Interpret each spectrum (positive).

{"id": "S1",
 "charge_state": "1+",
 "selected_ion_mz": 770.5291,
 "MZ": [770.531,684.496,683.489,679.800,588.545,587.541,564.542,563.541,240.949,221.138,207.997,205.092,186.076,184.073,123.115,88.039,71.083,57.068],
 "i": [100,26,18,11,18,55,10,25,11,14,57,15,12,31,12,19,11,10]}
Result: Likely the lipid PS O-34:1 (C40H78NO9P, [M+Na]+). This ion alone may not settle the call. Confidence 0.74. Eluted at 889 s.

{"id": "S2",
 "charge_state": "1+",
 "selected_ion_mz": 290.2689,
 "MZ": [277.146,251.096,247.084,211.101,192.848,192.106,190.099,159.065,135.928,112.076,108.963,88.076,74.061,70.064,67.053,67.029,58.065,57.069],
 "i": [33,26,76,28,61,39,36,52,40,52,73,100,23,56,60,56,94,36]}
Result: Ion formula probably C16H36NO3+. Much of the strong signal is not assigned to this ion. Eluted at 891 s.

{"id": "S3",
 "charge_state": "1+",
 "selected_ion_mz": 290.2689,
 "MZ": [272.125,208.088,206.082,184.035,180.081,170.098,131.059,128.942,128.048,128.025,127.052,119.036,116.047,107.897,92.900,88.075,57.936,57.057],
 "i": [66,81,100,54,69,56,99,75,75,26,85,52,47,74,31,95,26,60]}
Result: The ion is C16H36NO3+. This scan alone may not settle the call. Much of the strong signal is not assigned to this ion. Eluted at 890 s.

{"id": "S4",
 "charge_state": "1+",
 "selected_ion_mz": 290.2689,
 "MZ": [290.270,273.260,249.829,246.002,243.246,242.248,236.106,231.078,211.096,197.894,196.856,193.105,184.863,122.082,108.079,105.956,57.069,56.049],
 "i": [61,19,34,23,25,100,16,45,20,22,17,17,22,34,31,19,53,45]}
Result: Ion formula probably C16H36NO3+. Much of the strong signal is not assigned to this ion. Eluted at 891 s.

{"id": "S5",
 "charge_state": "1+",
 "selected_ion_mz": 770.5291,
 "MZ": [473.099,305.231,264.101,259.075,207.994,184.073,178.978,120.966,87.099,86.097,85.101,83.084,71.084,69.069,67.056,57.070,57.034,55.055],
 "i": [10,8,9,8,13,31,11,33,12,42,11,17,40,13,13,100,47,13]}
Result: Likely the lipid PS O-34:1 (C40H78NO9P, [M+Na]+). This ion alone may not settle the call. Confidence 0.78. Eluted at 889 s.

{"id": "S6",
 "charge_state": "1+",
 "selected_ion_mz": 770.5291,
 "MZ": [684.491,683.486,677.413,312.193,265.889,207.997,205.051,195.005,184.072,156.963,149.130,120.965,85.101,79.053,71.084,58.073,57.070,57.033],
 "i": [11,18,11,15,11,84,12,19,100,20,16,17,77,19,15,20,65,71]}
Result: Ion formula probably C40H78NNaO9P+. This ion alone may not settle the call. Confidence 0.86. Eluted at 889 s.

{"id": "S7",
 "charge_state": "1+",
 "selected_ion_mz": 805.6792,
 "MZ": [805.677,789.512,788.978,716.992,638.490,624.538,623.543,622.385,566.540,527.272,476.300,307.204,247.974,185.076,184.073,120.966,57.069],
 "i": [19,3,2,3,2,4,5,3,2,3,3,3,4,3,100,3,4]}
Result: Ion formula probably C45H94N2O7P+. Confidence 0.74. Eluted at 890 s.

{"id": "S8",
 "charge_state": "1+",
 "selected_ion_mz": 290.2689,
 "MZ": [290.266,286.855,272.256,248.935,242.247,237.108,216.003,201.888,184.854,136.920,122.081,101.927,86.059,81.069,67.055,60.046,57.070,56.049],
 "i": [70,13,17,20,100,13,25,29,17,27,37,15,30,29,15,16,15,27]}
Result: Ranked ion formulas (unconfirmed): C16H36NO3+, score 0.63. Under C16H36NO3+: peaks explained: 242.247 C15H32NO+, 122.081 C4H12NO3+, 81.069 C6H9+, 57.070 C4H9+, 56.049 C3H6N+. Eluted at 890 s.

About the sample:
Sample origin: Tunicata
Instrument: 6545 Q-TOF LC/MS
Preparation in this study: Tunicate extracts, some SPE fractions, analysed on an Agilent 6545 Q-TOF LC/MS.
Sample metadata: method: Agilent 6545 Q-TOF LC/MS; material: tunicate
Project: South African Tunicate 2018 collection in Algoa Bay
Keywords: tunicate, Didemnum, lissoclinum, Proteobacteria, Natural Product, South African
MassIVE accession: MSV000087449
